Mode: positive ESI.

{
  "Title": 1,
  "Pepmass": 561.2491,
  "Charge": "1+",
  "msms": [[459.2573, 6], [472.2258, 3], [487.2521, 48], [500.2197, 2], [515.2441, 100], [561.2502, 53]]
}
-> Ion formula probably C34H33N4O4+. (p = 0.66). RT = 10.8 min.
Assigned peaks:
- 561.2502 precursor
- 515.2441 C33H31N4O2+ (CH2O2 lost)
- 487.2521 C32H31N4O+ (C2H2O3 lost)
- 459.2573 C31H31N4+ (C3H2O4 lost)

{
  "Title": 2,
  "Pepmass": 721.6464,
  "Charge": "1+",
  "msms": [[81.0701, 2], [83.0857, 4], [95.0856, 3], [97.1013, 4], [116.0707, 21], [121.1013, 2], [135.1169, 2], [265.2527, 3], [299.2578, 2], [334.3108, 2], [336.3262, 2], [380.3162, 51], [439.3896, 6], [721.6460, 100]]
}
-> Low-mass fragments fit 116.0707 C5H10NO2+, 97.1013 C7H13+, 95.0856 C7H11+, 83.0857 C6H11+. Ranked ion formulas (unconfirmed): C44H85N2O5+ 0.19. RT = 10.8 min

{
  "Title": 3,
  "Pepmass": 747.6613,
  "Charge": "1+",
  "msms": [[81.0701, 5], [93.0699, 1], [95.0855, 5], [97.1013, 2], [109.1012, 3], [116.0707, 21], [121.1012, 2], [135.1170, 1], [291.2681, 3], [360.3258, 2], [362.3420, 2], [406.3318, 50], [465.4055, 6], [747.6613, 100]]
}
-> Low-mass fragments fit 116.0707 C5H10NO2+, 109.1012 C8H13+, 95.0855 C7H11+, 81.0701 C6H9+. Ranked ion formulas (unconfirmed): C46H87N2O5+ 0.14. RT = 10.8 min

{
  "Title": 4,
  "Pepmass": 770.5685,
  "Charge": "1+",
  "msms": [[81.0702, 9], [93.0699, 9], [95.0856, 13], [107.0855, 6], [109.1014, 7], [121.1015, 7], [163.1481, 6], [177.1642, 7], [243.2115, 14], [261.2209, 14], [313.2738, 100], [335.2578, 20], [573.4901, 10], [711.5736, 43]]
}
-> Ion C43H81NO8P+, likely [M+NH4]+ of C43H77O8P; structure open. Class: Glycerophospholipids. (p = 0.82). RT = 10.9 min.
Assigned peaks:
- 573.4901 C37H65O4+ (C6H16NO4P lost)
- 335.2578 C21H35O3+
- 313.2738 C19H37O3+
- 261.2209 C18H29O+
- 243.2115 C18H27+
- 177.1642 C13H21+
- 163.1481 C12H19+
- 121.1015 C9H13+
- 109.1014 C8H13+
- 107.0855 C8H11+
- 95.0856 C7H11+
- 93.0699 C7H9+
- 81.0702 C6H9+

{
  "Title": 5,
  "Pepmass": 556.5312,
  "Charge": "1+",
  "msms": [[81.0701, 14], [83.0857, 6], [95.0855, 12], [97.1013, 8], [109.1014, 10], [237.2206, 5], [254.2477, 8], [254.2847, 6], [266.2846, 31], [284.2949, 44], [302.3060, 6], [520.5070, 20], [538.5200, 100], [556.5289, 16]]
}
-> Likely the lipid Cer 34:0;O3 (C34H69NO4, [M+H]+). (p = 0.71). RT = 10.9 min.
Assigned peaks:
- 556.5289 precursor
- 538.5200 C34H68NO3+ (H2O lost)
- 520.5070 C34H66NO2+ (2 H2O lost)
- 302.3060 C18H40NO2+
- 284.2949 C18H38NO+
- 266.2846 C18H36N+
- 254.2847 C17H36N+
- 254.2477 C16H32NO+
- 237.2206 C16H29O+
- 109.1014 C8H13+
- 97.1013 C7H13+
- 95.0855 C7H11+
- 83.0857 C6H11+
- 81.0701 C6H9+

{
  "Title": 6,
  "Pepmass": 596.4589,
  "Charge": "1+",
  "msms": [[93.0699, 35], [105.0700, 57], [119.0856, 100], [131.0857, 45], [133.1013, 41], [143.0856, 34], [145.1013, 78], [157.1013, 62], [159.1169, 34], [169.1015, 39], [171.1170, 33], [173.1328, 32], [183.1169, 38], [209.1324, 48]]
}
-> Low-mass fragments fit 173.1328 C13H17+, 171.1170 C13H15+, 169.1015 C13H13+, 159.1169 C12H15+, 157.1013 C12H13+, 145.1013 C11H13+, 143.0856 C11H11+, 133.1013 C10H13+, 131.0857 C10H11+, 119.0856 C9H11+, 105.0700 C8H9+, 93.0699 C7H9+. Ranked ion formulas (unconfirmed): C38H63NO2P+ 0.08. RT = 10.9 min

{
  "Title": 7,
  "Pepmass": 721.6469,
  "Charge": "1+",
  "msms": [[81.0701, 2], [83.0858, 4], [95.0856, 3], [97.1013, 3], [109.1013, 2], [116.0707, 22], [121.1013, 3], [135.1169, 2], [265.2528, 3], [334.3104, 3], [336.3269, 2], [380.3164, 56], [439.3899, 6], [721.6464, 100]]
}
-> Low-mass fragments fit 116.0707 C5H10NO2+, 97.1013 C7H13+, 83.0858 C6H11+. Ranked ion formulas (unconfirmed): C44H85N2O5+ 0.12. RT = 10.9 min

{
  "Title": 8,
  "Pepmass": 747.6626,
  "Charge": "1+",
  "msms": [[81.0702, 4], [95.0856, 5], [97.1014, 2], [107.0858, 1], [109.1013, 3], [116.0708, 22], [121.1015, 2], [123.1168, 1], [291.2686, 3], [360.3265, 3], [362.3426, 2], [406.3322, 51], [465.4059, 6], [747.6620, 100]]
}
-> Low-mass fragments fit 116.0708 C5H10NO2+, 109.1013 C8H13+, 95.0856 C7H11+, 81.0702 C6H9+. Ranked ion formulas (unconfirmed): C46H87N2O5+ 0.13. RT = 10.9 min

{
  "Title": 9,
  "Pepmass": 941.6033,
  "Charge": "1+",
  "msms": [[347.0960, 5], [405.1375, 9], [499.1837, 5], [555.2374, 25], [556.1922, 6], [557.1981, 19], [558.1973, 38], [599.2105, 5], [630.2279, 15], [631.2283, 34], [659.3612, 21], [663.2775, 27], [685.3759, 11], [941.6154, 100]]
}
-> No confident match or formula. RT = 11.0 min

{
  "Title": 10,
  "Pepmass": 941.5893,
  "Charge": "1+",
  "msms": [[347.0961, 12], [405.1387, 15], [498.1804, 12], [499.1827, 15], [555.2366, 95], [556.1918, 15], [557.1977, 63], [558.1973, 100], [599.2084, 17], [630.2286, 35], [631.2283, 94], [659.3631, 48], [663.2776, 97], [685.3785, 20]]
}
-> No annotation. RT = 11.0 min

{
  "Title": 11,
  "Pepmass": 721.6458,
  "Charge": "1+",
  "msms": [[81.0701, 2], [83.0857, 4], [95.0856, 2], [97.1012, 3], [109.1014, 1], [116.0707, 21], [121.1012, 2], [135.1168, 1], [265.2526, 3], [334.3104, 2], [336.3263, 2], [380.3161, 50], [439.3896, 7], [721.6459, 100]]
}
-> Low-mass fragments fit 116.0707 C5H10NO2+, 97.1012 C7H13+, 83.0857 C6H11+. Ranked ion formulas (unconfirmed): C44H85N2O5+ 0.16. RT = 11.0 min

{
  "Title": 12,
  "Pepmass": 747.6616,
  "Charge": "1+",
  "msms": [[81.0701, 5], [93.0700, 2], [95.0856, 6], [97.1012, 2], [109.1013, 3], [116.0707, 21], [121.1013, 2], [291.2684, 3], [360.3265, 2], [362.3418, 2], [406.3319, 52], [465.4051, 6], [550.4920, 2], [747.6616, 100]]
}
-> Low-mass fragments fit 116.0707 C5H10NO2+, 109.1013 C8H13+, 95.0856 C7H11+, 81.0701 C6H9+. Ranked ion formulas (unconfirmed): C46H87N2O5+ 0.18. RT = 11.0 min

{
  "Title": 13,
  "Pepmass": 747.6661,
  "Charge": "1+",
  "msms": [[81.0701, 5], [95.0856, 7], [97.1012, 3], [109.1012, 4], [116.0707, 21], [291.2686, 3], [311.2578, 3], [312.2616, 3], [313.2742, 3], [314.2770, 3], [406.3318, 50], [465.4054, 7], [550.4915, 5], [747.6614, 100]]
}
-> Low-mass fragments fit 116.0707 C5H10NO2+, 109.1012 C8H13+, 97.1012 C7H13+, 95.0856 C7H11+, 81.0701 C6H9+. RT = 11.1 min

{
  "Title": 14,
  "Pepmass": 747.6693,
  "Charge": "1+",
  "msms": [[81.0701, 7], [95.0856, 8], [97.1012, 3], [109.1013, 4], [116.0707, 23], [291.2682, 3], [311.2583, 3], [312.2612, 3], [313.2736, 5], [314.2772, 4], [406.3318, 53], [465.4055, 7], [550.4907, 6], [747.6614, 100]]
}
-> Low-mass fragments fit 116.0707 C5H10NO2+, 109.1013 C8H13+, 97.1012 C7H13+, 95.0856 C7H11+, 81.0701 C6H9+. RT = 11.1 min

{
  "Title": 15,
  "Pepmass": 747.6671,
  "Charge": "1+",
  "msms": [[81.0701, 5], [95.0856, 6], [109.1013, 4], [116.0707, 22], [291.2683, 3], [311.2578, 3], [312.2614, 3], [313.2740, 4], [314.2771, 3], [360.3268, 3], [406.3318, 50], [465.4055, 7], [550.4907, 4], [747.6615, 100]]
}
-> Low-mass fragments fit 116.0707 C5H10NO2+, 109.1013 C8H13+, 95.0856 C7H11+, 81.0701 C6H9+. RT = 11.1 min

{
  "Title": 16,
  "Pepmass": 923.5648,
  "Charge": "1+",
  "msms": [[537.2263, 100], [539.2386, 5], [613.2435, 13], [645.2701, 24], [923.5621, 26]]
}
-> Ion C56H76N4NaO6+, likely [M+Na]+ of C56H76N4O6; structure open. Class: Tetrapyrroles and derivatives. Another ion of the same compound would help confirm this. (p = 0.87). RT = 11.1 min.
Assigned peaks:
- 923.5621 precursor
- 613.2435 C35H34N4NaO5+
- 539.2386 C32H36NaO6+

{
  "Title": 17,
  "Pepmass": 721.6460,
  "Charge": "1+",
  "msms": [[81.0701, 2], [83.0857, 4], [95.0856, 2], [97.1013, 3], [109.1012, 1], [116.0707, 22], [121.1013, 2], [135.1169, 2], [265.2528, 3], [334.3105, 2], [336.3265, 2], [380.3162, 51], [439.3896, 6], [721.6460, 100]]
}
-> Low-mass fragments fit 116.0707 C5H10NO2+, 97.1013 C7H13+, 83.0857 C6H11+. Ranked ion formulas (unconfirmed): C44H85N2O5+ 0.15. RT = 11.1 min

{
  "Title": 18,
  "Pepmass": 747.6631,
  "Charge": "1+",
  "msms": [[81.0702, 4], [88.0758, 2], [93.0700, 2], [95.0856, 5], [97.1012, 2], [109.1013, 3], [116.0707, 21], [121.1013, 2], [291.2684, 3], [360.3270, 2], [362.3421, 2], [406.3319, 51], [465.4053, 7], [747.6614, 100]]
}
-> Low-mass fragments fit 116.0707 C5H10NO2+, 109.1013 C8H13+, 95.0856 C7H11+, 81.0702 C6H9+. Ranked ion formulas (unconfirmed): C46H87N2O5+ 0.08. RT = 11.1 min

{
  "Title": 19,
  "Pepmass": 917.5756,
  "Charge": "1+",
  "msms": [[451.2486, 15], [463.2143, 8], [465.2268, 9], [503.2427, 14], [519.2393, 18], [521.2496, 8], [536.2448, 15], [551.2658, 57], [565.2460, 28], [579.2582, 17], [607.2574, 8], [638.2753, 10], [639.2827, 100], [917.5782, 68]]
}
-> Ion C56H77N4O7+, likely [M+H]+ of C56H76N4O7; structure open. Class: Tetrapyrroles and derivatives. A better scan would help confirm this. (p = 0.72). RT = 11.1 min.
Structure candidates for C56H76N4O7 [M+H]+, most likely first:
- 29% C=Cc1c(C)c2cc3nc(c4c5nc(cc6[nH]c(cc1[nH]2)c(C)c6CC)C(C)=C5C(=O)OC4(OC)C(=O)OC)C(CCC(=O)OCC=C(C)CCCC(C)CCCC(C)CCCC(C)C)C3C
- 20% C=Cc1c2[nH]c(c1C)C=C1N=C(C(=C(O)C(=O)OC)C3=NC(=CC4=NC(=C2)C(C)=C4CC)C(C)=C3C(=O)OC)C(CCC(=O)OCC=C(C)CCCC(C)CCCC(C)CCCC(C)C)C1C
- 51% other
Assigned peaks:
- 917.5782 precursor
- 639.2827 C36H39N4O7+
- 638.2753 C36H38N4O7+•
- 607.2574 C35H35N4O6+
- 579.2582 C34H35N4O5+
- 565.2460 C33H33N4O5+
- 551.2658 C33H35N4O4+
- 536.2448 C34H34NO5+

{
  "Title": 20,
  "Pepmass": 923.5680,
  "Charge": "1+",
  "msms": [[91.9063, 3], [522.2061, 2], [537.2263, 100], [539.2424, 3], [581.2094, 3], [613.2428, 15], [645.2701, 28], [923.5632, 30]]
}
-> Ion C56H76N4NaO6+, likely [M+Na]+ of C56H76N4O6; structure open. Class: Tetrapyrroles and derivatives. Another ion of the same compound would help confirm this. (p = 0.87). RT = 11.2 min.
Assigned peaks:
- 923.5632 precursor
- 613.2428 C35H34N4NaO5+

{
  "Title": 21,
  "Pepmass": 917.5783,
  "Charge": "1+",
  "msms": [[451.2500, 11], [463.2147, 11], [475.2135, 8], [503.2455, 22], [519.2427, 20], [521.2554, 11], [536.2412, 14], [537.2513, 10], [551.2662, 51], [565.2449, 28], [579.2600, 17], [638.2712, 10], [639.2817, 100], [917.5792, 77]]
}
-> Ion C56H77N4O7+, likely [M+H]+ of C56H76N4O7; structure open. Class: Tetrapyrroles and derivatives. A better scan would help confirm this. (p = 0.72). RT = 11.2 min.
Structure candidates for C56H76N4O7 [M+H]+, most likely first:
- 29% C=Cc1c(C)c2cc3nc(c4c5nc(cc6[nH]c(cc1[nH]2)c(C)c6CC)C(C)=C5C(=O)OC4(OC)C(=O)OC)C(CCC(=O)OCC=C(C)CCCC(C)CCCC(C)CCCC(C)C)C3C
- 20% C=Cc1c2[nH]c(c1C)C=C1N=C(C(=C(O)C(=O)OC)C3=NC(=CC4=NC(=C2)C(C)=C4CC)C(C)=C3C(=O)OC)C(CCC(=O)OCC=C(C)CCCC(C)CCCC(C)CCCC(C)C)C1C
- 51% other
Assigned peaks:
- 917.5792 precursor
- 639.2817 C36H39N4O7+
- 638.2712 C36H38N4O7+•
- 579.2600 C34H35N4O5+
- 565.2449 C33H33N4O5+
- 551.2662 C33H35N4O4+
- 537.2513 C32H33N4O4+
- 519.2427 C32H31N4O3+

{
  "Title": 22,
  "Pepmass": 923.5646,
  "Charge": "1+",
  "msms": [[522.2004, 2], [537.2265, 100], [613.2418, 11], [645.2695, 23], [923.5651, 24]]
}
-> Ion C56H76N4NaO6+, likely [M+Na]+ of C56H76N4O6; structure open. Class: Tetrapyrroles and derivatives. Another ion of the same compound would help confirm this. (p = 0.87). RT = 11.2 min.
Assigned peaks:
- 923.5651 precursor
- 613.2418 C35H34N4NaO5+

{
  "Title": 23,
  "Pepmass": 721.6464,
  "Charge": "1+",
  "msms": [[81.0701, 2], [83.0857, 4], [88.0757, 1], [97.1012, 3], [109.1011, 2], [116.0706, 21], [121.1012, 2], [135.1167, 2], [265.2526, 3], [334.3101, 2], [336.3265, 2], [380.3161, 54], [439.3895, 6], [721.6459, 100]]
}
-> Low-mass fragments fit 116.0706 C5H10NO2+, 97.1012 C7H13+, 83.0857 C6H11+. Ranked ion formulas (unconfirmed): C44H85N2O5+ 0.19. RT = 11.2 min

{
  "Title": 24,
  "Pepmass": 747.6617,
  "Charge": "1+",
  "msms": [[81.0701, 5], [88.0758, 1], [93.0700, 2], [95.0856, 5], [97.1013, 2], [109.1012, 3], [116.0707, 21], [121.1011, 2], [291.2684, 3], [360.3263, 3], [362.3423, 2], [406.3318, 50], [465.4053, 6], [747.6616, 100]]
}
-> Low-mass fragments fit 116.0707 C5H10NO2+, 109.1012 C8H13+, 95.0856 C7H11+, 81.0701 C6H9+. Ranked ion formulas (unconfirmed): C46H87N2O5+ 0.10. RT = 11.2 min

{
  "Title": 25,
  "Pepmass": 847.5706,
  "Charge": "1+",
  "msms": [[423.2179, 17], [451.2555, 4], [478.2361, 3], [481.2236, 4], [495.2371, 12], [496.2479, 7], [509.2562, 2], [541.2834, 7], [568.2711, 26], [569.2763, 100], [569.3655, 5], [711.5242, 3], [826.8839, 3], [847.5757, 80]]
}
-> Ion C53H75N4O5+, likely [M+H]+ of C53H74N4O5; structure open. A better scan would help confirm this. (p = 0.75). RT = 11.3 min.
Assigned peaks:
- 847.5757 precursor
- 569.2763 C33H37N4O5+
- 568.2711 C33H36N4O5+•
- 541.2834 C32H37N4O4+
- 496.2479 C32H34NO4+
- 495.2371 C30H31N4O3+
- 481.2236 C29H29N4O3+

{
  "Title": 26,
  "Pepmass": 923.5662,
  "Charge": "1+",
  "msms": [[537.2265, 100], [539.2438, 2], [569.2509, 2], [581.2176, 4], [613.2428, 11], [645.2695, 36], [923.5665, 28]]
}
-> Ion C56H76N4NaO6+, likely [M+Na]+ of C56H76N4O6; structure open. Class: Tetrapyrroles and derivatives. Another ion of the same compound would help confirm this. (p = 0.86). RT = 11.3 min.
Assigned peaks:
- 923.5665 precursor
- 613.2428 C35H34N4NaO5+
- 581.2176 C34H30N4NaO4+

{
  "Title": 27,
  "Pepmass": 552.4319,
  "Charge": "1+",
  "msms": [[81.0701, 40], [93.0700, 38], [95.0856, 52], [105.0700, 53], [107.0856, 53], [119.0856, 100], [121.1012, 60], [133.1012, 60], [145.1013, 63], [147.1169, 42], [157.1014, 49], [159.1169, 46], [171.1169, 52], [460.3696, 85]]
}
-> Low-mass fragments fit 171.1169 C13H15+, 159.1169 C12H15+, 157.1014 C12H13+, 147.1169 C11H15+, 145.1013 C11H13+, 133.1012 C10H13+, 121.1012 C9H13+, 119.0856 C9H11+, 107.0856 C8H11+, 105.0700 C8H9+, 95.0856 C7H11+, 93.0700 C7H9+, 81.0701 C6H9+. RT = 11.3 min

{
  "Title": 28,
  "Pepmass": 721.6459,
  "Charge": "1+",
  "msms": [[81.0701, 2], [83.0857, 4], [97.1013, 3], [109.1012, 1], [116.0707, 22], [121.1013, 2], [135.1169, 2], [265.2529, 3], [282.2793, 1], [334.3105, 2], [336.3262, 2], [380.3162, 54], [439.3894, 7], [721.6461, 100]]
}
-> Low-mass fragments fit 116.0707 C5H10NO2+, 97.1013 C7H13+, 83.0857 C6H11+. Ranked ion formulas (unconfirmed): C44H85N2O5+ 0.16. RT = 11.3 min

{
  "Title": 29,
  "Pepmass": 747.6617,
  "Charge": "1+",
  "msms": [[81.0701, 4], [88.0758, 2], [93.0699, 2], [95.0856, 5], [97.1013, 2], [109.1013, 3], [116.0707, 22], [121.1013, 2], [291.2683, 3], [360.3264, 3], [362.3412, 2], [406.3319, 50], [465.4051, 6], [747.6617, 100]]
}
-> Low-mass fragments fit 116.0707 C5H10NO2+, 109.1013 C8H13+, 95.0856 C7H11+, 81.0701 C6H9+. Ranked ion formulas (unconfirmed): C46H87N2O5+ 0.11. RT = 11.3 min

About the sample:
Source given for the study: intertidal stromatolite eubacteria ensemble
Mass spectrometer: Q Exactive
Preparation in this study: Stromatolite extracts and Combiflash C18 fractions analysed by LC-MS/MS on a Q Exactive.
Sample: material: stromatolite; flag: 3; setting: intertidal pool
Project: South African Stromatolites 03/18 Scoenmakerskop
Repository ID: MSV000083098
